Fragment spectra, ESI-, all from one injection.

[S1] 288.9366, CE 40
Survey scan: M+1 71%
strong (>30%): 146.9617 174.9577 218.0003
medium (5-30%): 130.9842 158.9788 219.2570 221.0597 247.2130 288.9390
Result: Likely inorganic or metal-containing ion. This scan alone may not settle the call. Observed at 4.6 min.

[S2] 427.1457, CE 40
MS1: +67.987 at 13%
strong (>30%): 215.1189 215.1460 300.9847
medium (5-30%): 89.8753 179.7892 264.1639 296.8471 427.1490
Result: Tentative composition C16H27O13-. This scan alone may not settle the call. Much of the strong signal is not assigned to this ion. Observed at 4.6 min.

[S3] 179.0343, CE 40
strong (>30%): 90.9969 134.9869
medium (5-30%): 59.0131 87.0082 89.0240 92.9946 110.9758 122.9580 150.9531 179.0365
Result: Not annotated. The spectrum may be mixed. Observed at 4.6 min.

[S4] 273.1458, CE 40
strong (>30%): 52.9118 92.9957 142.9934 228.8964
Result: Tentative composition C12H21N2O5-. Much of the strong signal is not assigned to this ion. The spectrum may be mixed. Observed at 4.6 min.

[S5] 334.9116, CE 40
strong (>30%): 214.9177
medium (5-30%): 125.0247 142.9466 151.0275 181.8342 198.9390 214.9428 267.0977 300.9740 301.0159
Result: Likely inorganic or metal-containing ion. The spectrum may be mixed. Observed at 4.6 min.

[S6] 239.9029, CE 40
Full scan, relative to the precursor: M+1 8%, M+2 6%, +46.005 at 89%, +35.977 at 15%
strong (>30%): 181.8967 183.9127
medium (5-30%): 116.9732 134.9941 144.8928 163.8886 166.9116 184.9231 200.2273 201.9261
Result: Likely inorganic or metal-containing ion. Observed at 4.6 min.

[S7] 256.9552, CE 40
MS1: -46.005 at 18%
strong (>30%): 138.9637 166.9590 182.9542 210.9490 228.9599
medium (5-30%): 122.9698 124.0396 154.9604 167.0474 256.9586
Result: Likely inorganic or metal-containing ion. Observed at 4.6 min.

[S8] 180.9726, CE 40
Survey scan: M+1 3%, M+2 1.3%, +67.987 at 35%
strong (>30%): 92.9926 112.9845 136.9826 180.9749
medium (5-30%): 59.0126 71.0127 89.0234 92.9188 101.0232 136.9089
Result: Likely inorganic or metal-containing ion. Observed at 4.6 min.

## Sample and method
Organism or sample type: Triticum aestivum
Acquired on: Thermo Q Exactive HF-X Orbitrap
Sample: material: grain; strain: Zhengmai 7698; extract: 80% methanol; method: negative polarity, C18; chromatography: Reversed phase; Thermo Hypersil GOLD C18 (100 x 2.1mm, 1.9um); cultivar: ZM7698
Study: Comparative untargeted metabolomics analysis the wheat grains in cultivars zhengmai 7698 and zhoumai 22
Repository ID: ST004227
